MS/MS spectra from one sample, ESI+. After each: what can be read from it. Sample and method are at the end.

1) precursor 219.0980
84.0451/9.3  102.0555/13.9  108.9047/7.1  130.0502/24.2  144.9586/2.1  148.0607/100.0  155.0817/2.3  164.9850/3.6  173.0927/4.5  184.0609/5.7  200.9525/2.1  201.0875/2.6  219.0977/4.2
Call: [M+H]+ of C8H14N2O5; probably Alanine glutamate, CC(N)C(=O)NC(CCC(=O)O)C(=O)O or a near isomer. Likely class: Carboxylic acids and derivatives. Estimated probability 0.81. RT 9 s.
Peak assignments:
m/z 84.0451 C4H6NO+ loss of C4H9NO4
m/z 102.0555 C4H8NO2+ loss of C4H7NO3
m/z 130.0502 C5H8NO3+ loss of C3H7NO2
m/z 148.0607 C5H10NO4+ loss of C3H5NO
m/z 173.0927 C7H13N2O3+ loss of CH2O2
m/z 184.0609 C8H10NO4+ loss of H2O + NH3
m/z 219.0977 precursor
Structure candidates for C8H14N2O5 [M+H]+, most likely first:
Alanine glutamate, CC(N)C(=O)NC(CCC(=O)O)C(=O)O, p=81%
not listed, p=19%

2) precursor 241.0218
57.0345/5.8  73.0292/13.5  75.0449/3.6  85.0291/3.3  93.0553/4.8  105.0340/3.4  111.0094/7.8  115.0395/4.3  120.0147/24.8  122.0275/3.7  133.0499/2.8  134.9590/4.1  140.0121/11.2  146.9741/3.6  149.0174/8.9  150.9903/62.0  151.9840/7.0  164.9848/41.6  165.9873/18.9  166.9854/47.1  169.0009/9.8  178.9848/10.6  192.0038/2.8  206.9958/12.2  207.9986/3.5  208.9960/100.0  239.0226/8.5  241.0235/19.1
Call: Mass differences fit CH4O to 208.9960. By mass alone: 73.0292 C3H5O2+, 57.0345 C3H5O+. Tentative formulas, best first: C5H10N2O7P+ (score 0.24, explains 67%). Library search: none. RT 9 s.

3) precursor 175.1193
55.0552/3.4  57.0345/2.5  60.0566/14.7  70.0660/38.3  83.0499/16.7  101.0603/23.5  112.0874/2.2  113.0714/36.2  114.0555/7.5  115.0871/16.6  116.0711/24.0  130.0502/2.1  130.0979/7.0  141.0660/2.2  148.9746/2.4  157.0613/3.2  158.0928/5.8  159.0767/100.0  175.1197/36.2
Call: The ion is C6H15N4O2+. Estimated probability 1.00. RT 11 s.
Peak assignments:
m/z 70.0660 C4H8N+ loss of C2H7N3O2
m/z 113.0714 C5H9N2O+ loss of CH6N2O
m/z 114.0555 C5H8NO2+ loss of CH7N3
m/z 115.0871 C5H11N2O+ loss of CH4N2O
m/z 116.0711 C5H10NO2+ loss of CH5N3
m/z 130.0979 C5H12N3O+ loss of CH3NO
m/z 158.0928 C6H12N3O2+ loss of NH3
m/z 175.1197 precursor

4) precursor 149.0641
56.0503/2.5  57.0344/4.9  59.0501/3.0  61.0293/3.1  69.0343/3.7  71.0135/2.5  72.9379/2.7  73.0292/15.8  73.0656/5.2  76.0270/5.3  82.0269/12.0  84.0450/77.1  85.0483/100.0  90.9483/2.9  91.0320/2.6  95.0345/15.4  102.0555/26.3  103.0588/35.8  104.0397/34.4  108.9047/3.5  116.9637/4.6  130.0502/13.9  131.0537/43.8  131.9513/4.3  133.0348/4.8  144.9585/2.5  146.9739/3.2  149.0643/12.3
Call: The ion is C5H10NO4+. What was isolated is the M+1 isotope of that ion. RT 8 s.

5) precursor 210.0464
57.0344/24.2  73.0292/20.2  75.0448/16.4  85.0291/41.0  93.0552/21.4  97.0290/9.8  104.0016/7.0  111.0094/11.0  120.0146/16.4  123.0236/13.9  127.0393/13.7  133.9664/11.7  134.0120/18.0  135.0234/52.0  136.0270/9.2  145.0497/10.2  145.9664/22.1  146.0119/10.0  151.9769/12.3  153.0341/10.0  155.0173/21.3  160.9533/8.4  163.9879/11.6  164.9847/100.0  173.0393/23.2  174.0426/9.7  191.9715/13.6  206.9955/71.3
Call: Reads as metal adduct ion. Estimated probability 0.52. RT 9 s.

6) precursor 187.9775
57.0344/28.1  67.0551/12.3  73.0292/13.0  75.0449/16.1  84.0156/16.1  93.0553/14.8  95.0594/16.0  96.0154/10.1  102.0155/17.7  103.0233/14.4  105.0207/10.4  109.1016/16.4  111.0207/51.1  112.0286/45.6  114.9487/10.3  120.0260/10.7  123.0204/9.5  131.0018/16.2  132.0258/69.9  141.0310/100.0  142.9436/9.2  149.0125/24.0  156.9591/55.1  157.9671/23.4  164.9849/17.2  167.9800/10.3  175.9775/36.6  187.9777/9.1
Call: Mass differences fit CH2O to 157.9671. No confident formula. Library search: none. RT 9 s.

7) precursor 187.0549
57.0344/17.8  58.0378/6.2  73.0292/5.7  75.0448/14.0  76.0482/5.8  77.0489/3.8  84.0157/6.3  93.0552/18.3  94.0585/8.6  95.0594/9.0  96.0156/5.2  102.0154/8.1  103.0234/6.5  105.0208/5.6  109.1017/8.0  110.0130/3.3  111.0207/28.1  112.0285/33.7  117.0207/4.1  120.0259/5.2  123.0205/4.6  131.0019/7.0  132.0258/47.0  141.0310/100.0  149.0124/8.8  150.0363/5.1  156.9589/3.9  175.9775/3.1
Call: By mass alone: 75.0448 C3H7O2+, 73.0292 C3H5O2+, 57.0344 C3H5O+. No confident formula. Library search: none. RT 8 s.

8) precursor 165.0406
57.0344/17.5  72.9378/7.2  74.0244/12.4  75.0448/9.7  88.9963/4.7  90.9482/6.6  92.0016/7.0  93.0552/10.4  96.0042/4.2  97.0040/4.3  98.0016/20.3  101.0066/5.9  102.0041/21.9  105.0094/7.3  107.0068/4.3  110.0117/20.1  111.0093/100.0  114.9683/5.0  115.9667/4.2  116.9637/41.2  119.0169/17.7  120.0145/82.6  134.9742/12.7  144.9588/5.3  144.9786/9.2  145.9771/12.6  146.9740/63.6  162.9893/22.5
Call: Mass differences fit 3 H2O to 111.0093. By mass alone: 93.0552 C3H9O3+, 75.0448 C3H7O2+, 74.0244 C2H4NO2+, 57.0344 C3H5O+. No confident formula. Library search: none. RT 9 s.

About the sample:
Source: Mus musculus
Mass spectrometer: Q-Exactive
Study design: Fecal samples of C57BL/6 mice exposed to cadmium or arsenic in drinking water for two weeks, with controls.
Sample: strain: C57BL/6; time: 2 weeks exposure; method: nanoLC Q-Exactive positive DDA; material: feces; medium: drinking water
Project: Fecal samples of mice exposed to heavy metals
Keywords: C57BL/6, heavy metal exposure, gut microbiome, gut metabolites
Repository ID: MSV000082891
